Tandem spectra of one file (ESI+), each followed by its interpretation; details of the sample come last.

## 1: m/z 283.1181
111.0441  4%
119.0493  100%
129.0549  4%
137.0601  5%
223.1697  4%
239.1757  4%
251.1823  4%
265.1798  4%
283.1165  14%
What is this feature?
Ion C14H19O6+, likely [M+H]+ of C14H18O6; structure open. Eluted at 5.7 min.

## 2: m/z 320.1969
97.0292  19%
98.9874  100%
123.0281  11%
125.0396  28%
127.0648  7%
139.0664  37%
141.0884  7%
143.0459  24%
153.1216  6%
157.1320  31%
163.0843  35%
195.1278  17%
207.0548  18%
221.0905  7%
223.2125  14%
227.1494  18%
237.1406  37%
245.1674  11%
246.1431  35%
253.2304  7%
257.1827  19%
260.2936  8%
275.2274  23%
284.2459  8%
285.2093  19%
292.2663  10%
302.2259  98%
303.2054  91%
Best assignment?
By mass alone: 143.0459 C5H7N2O3+, 97.0292 C5H5O2+. Eluted at 5.5 min.

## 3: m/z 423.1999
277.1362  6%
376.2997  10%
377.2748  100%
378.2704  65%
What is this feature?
Tentative composition C20H32NaO8+. Another ion of the same compound would help confirm this. Some main peaks are unassigned, so the spectrum may be mixed. Eluted at 7.0 min.

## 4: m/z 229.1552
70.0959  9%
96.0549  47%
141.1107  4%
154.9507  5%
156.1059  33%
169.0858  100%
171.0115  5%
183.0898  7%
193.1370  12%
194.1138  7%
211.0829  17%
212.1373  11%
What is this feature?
Tentative composition C11H21N2O3+. A better scan would help confirm this. Eluted at 5.1 min.

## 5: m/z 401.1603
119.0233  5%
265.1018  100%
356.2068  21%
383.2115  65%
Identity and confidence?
Ion C22H25O7+, likely [M+H]+ of C22H24O7; structure open. Likely class: Benzene and substituted derivatives. A better scan would help confirm this. Eluted at 6.3 min.
Chance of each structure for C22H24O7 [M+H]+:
  Cc1ccc(C(=O)OCC2OC(O)C(C)(O)C2OC(=O)c2ccc(C)cc2)cc1, p=35%
  COC(=O)CC(OC(=O)c1ccccc1C)C(O)COC(=O)c1ccccc1C, p=4%
  other, p=61%

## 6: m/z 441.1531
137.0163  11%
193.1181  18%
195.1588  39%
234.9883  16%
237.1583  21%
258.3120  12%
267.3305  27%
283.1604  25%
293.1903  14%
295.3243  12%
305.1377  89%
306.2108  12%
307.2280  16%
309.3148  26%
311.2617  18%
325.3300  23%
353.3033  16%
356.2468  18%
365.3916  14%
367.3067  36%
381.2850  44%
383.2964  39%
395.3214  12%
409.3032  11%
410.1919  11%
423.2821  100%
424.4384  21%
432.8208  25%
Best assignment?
Tentative composition C22H26NaO8+. Some main peaks are unassigned, so the spectrum may be mixed. Eluted at 5.6 min.

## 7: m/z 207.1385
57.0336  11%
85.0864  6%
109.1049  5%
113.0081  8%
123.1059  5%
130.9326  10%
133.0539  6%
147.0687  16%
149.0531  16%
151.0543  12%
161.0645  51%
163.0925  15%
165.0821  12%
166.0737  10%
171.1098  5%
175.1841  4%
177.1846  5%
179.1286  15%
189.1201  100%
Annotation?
Ion formula C13H19O2+; adduct and structure open. A better scan would help confirm this. Some main peaks are unassigned, so the spectrum may be mixed. Eluted at 5.4 min.

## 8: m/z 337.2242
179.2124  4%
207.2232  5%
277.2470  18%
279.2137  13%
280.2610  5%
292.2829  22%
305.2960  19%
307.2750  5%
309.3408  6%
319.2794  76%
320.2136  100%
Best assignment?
Tentative composition C17H29N4O3+. A better scan would help confirm this. Some main peaks are unassigned, so the spectrum may be mixed. Eluted at 6.0 min.

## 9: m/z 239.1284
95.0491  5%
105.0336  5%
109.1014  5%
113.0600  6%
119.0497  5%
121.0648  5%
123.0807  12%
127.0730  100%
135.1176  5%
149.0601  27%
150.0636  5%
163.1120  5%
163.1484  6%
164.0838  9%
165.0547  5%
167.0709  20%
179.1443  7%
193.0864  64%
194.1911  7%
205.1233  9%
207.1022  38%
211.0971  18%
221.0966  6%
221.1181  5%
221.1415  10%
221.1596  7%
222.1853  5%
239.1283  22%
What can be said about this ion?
Losses from the precursor: C2H4 to 211.0971, CH4O to 207.1022, C2H6O to 193.0864. Tentative composition C13H19O4+. Eluted at 6.5 min.

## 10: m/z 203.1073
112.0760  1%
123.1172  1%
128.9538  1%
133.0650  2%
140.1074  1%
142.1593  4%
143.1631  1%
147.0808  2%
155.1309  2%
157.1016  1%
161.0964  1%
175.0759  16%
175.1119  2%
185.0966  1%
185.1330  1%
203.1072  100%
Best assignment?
Losses from the precursor: CO to 175.1119, C2H4 to 175.0759. Tentative composition C13H15O2+. The call may need more than this one scan. Eluted at 6.4 min.

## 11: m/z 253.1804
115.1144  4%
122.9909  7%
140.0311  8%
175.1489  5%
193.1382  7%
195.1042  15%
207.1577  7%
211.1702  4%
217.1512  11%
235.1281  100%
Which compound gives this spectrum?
Tentative composition C15H25O3+. Some main peaks are unassigned, so the spectrum may be mixed. Eluted at 5.6 min.

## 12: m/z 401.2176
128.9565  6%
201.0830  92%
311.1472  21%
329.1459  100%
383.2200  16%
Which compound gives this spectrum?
Tentative composition C20H33O8+. A better scan would help confirm this. Some main peaks are unassigned, so the spectrum may be mixed. Eluted at 7.3 min.

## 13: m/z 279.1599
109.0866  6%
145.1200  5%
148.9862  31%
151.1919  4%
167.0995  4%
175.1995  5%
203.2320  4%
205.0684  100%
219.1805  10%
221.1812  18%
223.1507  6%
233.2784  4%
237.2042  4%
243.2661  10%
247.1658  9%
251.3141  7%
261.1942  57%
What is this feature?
Ion formula C16H23O4+; adduct and structure open. A better scan would help confirm this. Some main peaks are unassigned, so the spectrum may be mixed. Eluted at 6.4 min.

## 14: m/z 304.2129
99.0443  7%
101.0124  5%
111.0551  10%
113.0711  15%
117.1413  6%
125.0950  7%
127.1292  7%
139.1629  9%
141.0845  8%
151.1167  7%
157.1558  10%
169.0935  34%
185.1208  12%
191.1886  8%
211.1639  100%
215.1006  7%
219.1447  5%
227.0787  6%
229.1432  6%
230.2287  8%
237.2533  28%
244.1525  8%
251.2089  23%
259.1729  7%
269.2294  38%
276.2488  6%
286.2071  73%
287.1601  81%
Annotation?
By mass alone: 113.0711 C5H9N2O+, 111.0551 C5H7N2O+, 99.0443 C5H7O2+. Eluted at 6.0 min.

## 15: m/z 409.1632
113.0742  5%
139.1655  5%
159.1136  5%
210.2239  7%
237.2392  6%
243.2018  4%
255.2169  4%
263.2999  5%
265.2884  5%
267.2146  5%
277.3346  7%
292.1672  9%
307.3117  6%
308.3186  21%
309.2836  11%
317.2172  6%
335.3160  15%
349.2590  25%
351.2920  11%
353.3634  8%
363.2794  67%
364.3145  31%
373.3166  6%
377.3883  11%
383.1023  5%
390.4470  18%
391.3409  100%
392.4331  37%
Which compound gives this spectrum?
Tentative composition C22H26NaO6+. Eluted at 7.1 min.

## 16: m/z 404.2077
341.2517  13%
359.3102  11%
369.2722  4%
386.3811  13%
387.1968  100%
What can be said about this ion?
Tentative composition C22H30NO6+. A better scan would help confirm this. Some main peaks are unassigned, so the spectrum may be mixed. Eluted at 6.2 min.

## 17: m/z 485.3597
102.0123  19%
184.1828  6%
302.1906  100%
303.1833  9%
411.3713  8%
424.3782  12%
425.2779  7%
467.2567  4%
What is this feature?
Ion formula C26H49N2O6+; adduct and structure open. A better scan would help confirm this. Some main peaks are unassigned, so the spectrum may be mixed. Eluted at 5.4 min.

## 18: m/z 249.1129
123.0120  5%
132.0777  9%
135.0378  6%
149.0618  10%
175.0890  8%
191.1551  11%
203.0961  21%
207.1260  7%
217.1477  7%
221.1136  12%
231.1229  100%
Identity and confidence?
Ion formula C14H17O4+; adduct and structure open. A better scan would help confirm this. Some main peaks are unassigned, so the spectrum may be mixed. Eluted at 6.5 min.

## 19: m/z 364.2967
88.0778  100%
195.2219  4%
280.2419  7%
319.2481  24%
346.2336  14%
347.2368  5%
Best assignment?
Tentative composition C21H38N3O2+. A better scan would help confirm this. Some main peaks are unassigned, so the spectrum may be mixed. Eluted at 6.9 min.

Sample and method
Organism: Homo sapiens
Instrument: LTQ Orbitrap Velos
This injection: material: primary lung fibroblasts; time: 36 h; treatment: mock infection (no virus); method: lipidomics LC-MS/MS, positive mode, HSS T3, LTQ Orbitrap Velos
Project: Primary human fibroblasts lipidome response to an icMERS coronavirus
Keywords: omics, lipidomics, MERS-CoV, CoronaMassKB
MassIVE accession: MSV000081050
